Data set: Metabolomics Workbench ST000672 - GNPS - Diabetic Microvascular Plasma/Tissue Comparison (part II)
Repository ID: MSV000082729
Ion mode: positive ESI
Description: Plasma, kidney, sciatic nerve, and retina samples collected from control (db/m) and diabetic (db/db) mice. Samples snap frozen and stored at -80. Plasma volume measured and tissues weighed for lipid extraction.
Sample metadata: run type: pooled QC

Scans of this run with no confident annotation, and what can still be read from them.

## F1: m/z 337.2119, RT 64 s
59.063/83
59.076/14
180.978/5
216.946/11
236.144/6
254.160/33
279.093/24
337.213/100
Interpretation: Ion formula probably C18H29N2O4+.

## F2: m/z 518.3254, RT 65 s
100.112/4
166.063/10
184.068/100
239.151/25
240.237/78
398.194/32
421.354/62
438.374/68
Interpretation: Ion formula probably C26H49NO7P+. A better scan would help confirm this.

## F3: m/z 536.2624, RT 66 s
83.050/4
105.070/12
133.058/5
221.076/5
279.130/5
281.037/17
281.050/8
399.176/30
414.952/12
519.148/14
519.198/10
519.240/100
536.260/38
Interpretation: Formula candidates: C29H38ClF3N3O+ (score 0.09, explains 77%). Neutral losses: NH3 to 519.240. By mass alone: 105.070 C8H9+.

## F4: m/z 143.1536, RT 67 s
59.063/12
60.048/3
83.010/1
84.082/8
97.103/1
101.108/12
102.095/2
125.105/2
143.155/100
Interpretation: Likely formula C8H18N2 ([M+H]+, ion C8H19N2+). Likely class: Organonitrogen compounds. Confidence 0.87.
Peaks: 143.155 = C8H19N2+ precursor; 101.108 = C5H13N2+; 84.082 = C5H10N+
Possible structures for C8H18N2 [M+H]+ (probability): N,N'-di(propan-2-yl)ethene-1,2-diamine, CC(C)NC=CNC(C)C: 0.06; N,N'-di(propan-2-yl)ethanimidamide, CC(=NC(C)C)NC(C)C: 0.06; other: 0.88

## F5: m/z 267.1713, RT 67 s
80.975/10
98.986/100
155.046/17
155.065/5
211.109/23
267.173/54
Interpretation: Composition C12H28O4P+; not identified further. A better scan would help confirm this.

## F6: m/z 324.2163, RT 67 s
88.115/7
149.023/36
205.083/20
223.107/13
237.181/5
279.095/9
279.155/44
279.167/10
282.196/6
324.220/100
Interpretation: Composition C18H30NO4+; not identified further. A better scan would help confirm this.

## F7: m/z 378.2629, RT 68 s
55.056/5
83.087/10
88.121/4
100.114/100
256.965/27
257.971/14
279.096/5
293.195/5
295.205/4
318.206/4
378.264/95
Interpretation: Ion formula probably C22H36NO4+. A better scan would help confirm this.

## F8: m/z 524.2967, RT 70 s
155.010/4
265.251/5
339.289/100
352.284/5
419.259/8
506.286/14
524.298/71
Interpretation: Tentatively the lipid LPS 18:1 (C24H46NO9P, [M+H]+). Confidence 0.52.
Peaks: 524.298 = C24H47NO9P+ precursor; 506.286 = C24H45NO8P+; 419.259 = C21H40O6P+; 352.284 = C21H38NO3+; 339.289 = C21H39O3+

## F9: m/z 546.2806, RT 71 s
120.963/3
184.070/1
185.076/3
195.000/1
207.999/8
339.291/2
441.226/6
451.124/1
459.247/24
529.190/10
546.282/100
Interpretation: Likely the lipid LPS 18:1 (C24H46NO9P, [M+Na]+). Confidence 0.85.
Peaks: 546.282 = C24H46NNaO9P+ precursor; 459.247 = C21H41NaO7P+; 339.291 = C21H39O3+

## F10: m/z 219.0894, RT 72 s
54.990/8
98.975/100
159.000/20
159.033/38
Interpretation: Reads as metal adduct ion. Confidence 0.71.

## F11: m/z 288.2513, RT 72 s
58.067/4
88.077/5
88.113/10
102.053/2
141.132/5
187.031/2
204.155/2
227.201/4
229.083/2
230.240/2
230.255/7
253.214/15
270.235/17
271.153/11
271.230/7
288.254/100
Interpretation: By mass alone: 88.113 C5H14N+, 88.077 C4H10NO+.

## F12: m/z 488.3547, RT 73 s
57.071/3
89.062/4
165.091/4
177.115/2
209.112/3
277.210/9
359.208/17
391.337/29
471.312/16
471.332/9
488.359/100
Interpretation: Composition C26H50NO7+; not identified further. A better scan would help confirm this.

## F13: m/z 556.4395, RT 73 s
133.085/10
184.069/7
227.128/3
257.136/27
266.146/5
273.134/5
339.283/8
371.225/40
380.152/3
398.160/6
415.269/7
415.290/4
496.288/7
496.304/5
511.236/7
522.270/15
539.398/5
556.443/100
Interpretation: Ion formula probably C28H62NO9+. A better scan would help confirm this.

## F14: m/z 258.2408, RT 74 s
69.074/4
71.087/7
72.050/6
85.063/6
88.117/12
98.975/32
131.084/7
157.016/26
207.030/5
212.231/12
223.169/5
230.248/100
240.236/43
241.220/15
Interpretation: Composition C15H32NO2+; not identified further. A better scan would help confirm this.

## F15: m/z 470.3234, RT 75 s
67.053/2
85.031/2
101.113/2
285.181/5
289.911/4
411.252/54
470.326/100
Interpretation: Formula candidates: C22H49NO7P+ (score 0.18, explains 65%). Neutral losses: C3H9N to 411.252.

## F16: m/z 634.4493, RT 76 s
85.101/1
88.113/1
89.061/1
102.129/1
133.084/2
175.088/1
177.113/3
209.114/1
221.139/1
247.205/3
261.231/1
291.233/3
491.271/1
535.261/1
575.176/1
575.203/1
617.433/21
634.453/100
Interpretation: Ion formula probably C33H64NO10+. A better scan would help confirm this.

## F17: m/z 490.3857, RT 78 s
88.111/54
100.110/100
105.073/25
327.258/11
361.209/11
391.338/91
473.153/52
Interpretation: Ion formula probably C30H52NO4+. A better scan would help confirm this.

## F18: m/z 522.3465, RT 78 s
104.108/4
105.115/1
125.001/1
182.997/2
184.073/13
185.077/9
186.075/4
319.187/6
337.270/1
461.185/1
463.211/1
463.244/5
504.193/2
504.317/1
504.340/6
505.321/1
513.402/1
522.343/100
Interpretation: Ion formula probably C26H51NO7P+. The selected precursor is its M+2 isotope peak.

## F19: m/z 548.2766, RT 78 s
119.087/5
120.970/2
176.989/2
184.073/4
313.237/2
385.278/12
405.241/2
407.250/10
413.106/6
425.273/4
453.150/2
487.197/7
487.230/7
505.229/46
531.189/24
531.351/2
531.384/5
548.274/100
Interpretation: Ion formula probably C27H44NNaO7P+. A better scan would help confirm this.

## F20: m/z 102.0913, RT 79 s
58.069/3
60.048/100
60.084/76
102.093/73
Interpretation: Ion formula probably C5H12NO+.

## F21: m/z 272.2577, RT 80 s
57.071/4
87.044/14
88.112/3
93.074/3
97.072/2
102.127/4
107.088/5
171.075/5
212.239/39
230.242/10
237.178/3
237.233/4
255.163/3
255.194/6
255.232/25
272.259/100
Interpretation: Composition C16H34NO2+; not identified further. A better scan would help confirm this. Confidence 0.97.
Peaks: 272.259 = C16H34NO2+ precursor; 255.232 = C16H31O2+; 212.239 = C14H30N+; 102.127 = C6H16N+; 88.112 = C5H14N+; 87.044 = C4H7O2+

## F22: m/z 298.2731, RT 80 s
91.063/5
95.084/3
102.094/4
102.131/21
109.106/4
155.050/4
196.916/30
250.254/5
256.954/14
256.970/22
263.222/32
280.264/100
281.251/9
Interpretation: Composition C18H36NO2+; not identified further.

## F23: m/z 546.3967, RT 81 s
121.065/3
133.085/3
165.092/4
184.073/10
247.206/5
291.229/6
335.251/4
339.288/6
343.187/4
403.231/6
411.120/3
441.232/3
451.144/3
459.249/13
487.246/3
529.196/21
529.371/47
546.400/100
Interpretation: Ion formula probably C29H56NO8+. A better scan would help confirm this. Confidence 0.72.
Peaks: 546.400 = C29H56NO8+ precursor; 529.371 = C29H53O8+; 403.231 = C20H35O8+; 339.288 = C21H39O3+; 247.206 = C17H27O+; 184.073 = C9H12O4+•; 165.092 = C10H13O2+; 121.065 = C8H9O+
Possible structures for C29H52O8 [M+NH4]+ (probability): CCCCCCCCCc1ccc(OCCOCCOCCOCCOCCOCCOCCO)cc1: 0.13; CCCCCCC(C)(C)c1ccc(OCCOCCOCCOCCOCCOCCOCCO)cc1: 0.03; other: 0.84

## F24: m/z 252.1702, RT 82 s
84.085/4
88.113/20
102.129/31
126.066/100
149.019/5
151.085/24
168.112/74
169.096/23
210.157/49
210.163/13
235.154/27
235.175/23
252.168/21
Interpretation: By mass alone: 102.129 C6H16N+, 88.113 C5H14N+.

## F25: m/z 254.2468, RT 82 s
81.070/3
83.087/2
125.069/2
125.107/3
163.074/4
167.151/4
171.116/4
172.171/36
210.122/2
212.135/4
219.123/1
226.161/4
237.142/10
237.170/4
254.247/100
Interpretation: Ion formula probably C16H32NO+. Confidence 0.72.
Peaks: 254.247 = C16H32NO+ precursor; 172.171 = C10H22NO+; 81.070 = C6H9+
Possible structures for C16H31NO [M+H]+ (probability): N-cyclohexyldecanamide, CCCCCCCCCC(=O)NC1CCCCC1: 0.10; other: 0.90
